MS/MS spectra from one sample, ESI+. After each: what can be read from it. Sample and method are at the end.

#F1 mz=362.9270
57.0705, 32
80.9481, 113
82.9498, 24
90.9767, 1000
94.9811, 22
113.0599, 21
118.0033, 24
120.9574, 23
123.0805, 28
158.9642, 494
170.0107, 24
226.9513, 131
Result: Probably not a sample metabolite as such: salt cluster ion, C5H5O10Na6+. It comes off at 4.4 min.

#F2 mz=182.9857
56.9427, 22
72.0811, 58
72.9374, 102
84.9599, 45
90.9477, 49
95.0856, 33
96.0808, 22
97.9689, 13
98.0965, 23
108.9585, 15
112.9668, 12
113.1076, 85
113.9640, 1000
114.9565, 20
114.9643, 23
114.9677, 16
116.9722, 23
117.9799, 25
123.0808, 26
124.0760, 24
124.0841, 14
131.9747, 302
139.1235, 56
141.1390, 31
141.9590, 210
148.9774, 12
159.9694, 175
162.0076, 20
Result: Reads as inorganic or metal-containing ion. It comes off at 4.2 min.

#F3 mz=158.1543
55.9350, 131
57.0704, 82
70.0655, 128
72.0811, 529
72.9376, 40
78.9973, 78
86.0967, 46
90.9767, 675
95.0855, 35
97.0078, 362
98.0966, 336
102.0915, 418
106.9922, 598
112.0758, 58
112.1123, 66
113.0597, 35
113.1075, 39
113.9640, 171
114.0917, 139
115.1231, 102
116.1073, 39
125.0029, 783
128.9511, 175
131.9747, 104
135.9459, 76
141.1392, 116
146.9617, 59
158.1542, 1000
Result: Tentative composition C9H20NO+. Much of the strong signal is not assigned to this ion. It comes off at 4.2 min.

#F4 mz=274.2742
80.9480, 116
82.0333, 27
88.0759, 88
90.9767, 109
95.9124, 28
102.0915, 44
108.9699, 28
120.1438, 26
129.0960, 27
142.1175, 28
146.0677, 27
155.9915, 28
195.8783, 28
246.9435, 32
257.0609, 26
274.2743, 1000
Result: Tentative composition C16H36NO2+. It comes off at 4.3 min.

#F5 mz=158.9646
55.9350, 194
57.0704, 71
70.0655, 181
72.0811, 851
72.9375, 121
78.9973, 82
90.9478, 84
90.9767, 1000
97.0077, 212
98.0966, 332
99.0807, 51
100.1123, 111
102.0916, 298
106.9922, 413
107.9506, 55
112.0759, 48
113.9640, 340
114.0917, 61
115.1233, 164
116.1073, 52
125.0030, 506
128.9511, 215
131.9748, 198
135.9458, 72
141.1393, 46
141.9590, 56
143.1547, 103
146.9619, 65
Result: Not annotated. It comes off at 4.3 min.

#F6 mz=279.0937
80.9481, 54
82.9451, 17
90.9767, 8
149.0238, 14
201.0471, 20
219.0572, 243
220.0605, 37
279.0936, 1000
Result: Tentative composition C18H16OP+. It comes off at 4.2 min.

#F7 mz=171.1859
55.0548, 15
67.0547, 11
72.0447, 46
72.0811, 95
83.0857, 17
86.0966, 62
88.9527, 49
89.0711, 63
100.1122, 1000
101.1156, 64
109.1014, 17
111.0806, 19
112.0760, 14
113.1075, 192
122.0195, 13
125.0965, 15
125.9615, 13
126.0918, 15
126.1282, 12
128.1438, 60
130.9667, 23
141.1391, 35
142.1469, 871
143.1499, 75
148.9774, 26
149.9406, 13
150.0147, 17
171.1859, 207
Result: Likely formula C10H22N2 ([M+H]+, ion C10H23N2+). It comes off at 4.2 min.
Possible structures for C10H22N2 [M+H]+ (probability): 0.17 N,N,N',N'-tetraethylethene-1,2-diamine, CCN(C=CN(CC)CC)CC; 0.83 other
Peaks: m/z 72.0811 C4H10N+; m/z 86.0966 C5H12N+; m/z 100.1122 C6H14N+; m/z 113.1075 C6H13N2+; m/z 128.1438 C8H18N+; m/z 171.1859 C10H23N2+ (precursor)

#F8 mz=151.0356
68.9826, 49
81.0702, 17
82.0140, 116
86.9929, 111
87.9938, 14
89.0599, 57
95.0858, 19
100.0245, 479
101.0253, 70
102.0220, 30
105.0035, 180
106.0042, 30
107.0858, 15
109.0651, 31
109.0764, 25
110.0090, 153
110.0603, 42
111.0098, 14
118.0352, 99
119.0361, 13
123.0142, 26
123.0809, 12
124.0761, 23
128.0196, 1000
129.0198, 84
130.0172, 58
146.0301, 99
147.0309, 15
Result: Probably not a sample metabolite as such: magnesium adduct ion, MgC5H7N2O2+. It comes off at 4.2 min.

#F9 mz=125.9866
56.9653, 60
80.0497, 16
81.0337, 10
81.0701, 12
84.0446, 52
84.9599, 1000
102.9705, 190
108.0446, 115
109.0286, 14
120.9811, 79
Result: Probably not a sample metabolite as such: calcium adduct ion, CaC3H4NO2+. It comes off at 4.2 min.

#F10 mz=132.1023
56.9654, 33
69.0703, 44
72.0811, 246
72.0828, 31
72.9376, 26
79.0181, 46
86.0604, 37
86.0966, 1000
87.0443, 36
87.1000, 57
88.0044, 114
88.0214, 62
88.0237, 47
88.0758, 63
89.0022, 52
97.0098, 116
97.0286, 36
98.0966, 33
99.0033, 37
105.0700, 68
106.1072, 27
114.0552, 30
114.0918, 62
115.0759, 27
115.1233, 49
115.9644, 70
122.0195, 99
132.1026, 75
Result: Tentatively Leucine, CC(C)CC(N)C(=O)O or a related isomer (C6H13NO2, [M+H]+). It comes off at 3.9 min.
Possible structures for C6H13NO2 [M+H]+ (probability): 0.67 Leucine, CC(C)CC(N)C(=O)O; 0.05 Isoleucine, CCC(C)C(N)C(=O)O; 0.28 other
Peaks: m/z 69.0703 C5H9+; m/z 72.0811 C4H10N+; m/z 86.0966 C5H12N+; m/z 88.0758 C4H10NO+; m/z 114.0918 C6H12NO+; m/z 132.1026 C6H14NO2+ (precursor)

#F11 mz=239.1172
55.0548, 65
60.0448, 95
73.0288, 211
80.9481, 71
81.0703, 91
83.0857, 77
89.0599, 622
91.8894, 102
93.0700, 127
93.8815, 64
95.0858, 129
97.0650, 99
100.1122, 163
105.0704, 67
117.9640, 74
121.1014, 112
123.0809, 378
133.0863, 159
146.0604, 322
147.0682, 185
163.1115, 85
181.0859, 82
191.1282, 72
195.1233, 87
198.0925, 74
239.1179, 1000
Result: Tentative composition C15H15N2O+. The call may need more than this one scan. It comes off at 4.2 min.

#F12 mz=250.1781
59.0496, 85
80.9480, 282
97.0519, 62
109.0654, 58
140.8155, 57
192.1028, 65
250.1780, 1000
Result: Composition C13H25NNaO2+; not identified further. Another ion of the same compound would help confirm this. It comes off at 4.3 min.

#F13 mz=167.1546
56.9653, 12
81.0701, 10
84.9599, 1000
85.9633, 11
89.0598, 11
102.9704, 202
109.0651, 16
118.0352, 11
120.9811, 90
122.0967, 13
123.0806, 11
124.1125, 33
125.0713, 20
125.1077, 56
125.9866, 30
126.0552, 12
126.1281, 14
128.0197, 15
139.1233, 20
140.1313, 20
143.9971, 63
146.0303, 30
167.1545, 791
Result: Tentative composition C10H19N2+. The call may need more than this one scan. Much of the strong signal is not assigned to this ion. It comes off at 4.1 min.

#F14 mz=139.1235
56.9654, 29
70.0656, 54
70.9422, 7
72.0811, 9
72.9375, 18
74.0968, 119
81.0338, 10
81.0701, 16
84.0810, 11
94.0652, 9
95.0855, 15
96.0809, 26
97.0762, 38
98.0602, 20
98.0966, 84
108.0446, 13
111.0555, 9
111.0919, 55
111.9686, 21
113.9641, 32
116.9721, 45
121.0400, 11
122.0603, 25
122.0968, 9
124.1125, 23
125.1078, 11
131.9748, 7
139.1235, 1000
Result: Tentative composition C8H15N2+. The call may need more than this one scan. It comes off at 4.3 min.
Peaks: m/z 70.0656 C4H8N+; m/z 72.0811 C4H10N+; m/z 74.0968 C4H12N+; m/z 81.0701 C6H9+; m/z 84.0810 C5H10N+; m/z 94.0652 C6H8N+; m/z 95.0855 C7H11+; m/z 96.0809 C6H10N+; m/z 97.0762 C5H9N2+; m/z 98.0966 C6H12N+; m/z 111.0919 C6H11N2+; m/z 122.0968 C8H12N+; m/z 125.1078 C7H13N2+; m/z 139.1235 C8H15N2+ (precursor)

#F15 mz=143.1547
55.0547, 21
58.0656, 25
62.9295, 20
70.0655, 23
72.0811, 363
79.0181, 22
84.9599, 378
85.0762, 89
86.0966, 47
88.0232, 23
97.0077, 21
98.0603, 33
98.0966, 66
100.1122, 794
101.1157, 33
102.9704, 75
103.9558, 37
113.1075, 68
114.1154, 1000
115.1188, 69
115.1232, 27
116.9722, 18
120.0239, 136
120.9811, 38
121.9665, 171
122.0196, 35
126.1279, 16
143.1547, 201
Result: Likely formula C8H18N2 ([M+H]+, ion C8H19N2+). It comes off at 3.9 min.
Peaks: m/z 72.0811 C4H10N+; m/z 85.0762 C4H9N2+; m/z 86.0966 C5H12N+; m/z 98.0966 C6H12N+; m/z 100.1122 C6H14N+; m/z 113.1075 C6H13N2+; m/z 143.1547 C8H19N2+ (precursor)

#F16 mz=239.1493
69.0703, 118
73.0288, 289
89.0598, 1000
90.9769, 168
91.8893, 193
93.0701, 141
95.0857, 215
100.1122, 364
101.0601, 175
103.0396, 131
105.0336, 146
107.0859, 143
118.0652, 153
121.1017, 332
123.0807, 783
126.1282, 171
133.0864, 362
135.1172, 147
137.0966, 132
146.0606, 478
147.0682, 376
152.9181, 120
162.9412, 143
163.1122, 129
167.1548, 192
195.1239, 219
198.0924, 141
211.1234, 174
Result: Tentatively pentaethylene glycol, OCCOCCOCCOCCOCCO (C10H22O6, [M+H]+). It comes off at 4.3 min.
Possible structures for C10H22O6 [M+H]+ (probability): 0.70 pentaethylene glycol, OCCOCCOCCOCCOCCO; 0.30 other
Peaks: m/z 69.0703 C5H9+; m/z 73.0288 C3H5O2+; m/z 89.0598 C4H9O2+; m/z 93.0701 C7H9+; m/z 95.0857 C7H11+; m/z 101.0601 C5H9O2+; m/z 103.0396 C4H7O3+; m/z 105.0336 C7H5O+; m/z 107.0859 C8H11+; m/z 121.1017 C9H13+; m/z 123.0807 C8H11O+; m/z 133.0864 C6H13O3+; m/z 137.0966 C9H13O+; m/z 195.1239 C8H19O5+

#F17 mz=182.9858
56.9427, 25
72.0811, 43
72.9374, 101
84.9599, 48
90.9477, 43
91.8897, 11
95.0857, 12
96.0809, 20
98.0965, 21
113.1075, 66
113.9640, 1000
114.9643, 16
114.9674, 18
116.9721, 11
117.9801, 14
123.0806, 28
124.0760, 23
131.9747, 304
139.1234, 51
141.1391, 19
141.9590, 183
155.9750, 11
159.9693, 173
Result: Reads as inorganic or metal-containing ion. It comes off at 3.8 min.

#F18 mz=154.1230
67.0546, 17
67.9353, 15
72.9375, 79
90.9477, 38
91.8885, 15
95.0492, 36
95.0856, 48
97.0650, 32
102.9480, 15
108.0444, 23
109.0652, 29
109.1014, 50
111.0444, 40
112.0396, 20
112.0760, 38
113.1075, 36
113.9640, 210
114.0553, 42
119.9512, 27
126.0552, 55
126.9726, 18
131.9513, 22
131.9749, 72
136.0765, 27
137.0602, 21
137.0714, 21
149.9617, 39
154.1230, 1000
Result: Tentative composition C9H16NO+. This scan alone may not settle the call. It comes off at 4.1 min.

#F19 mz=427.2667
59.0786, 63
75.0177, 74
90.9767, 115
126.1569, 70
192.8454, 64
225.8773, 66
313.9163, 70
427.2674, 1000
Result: Composition C21H40NaO7+; not identified further. Another ion of the same compound would help confirm this. It comes off at 4.1 min.

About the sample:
MS platform: Q Exactive
Study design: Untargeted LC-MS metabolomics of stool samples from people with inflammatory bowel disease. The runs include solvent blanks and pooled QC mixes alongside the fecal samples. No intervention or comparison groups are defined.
Run type: blank
Title: IBD Stool Samples Metabolomics
Keywords: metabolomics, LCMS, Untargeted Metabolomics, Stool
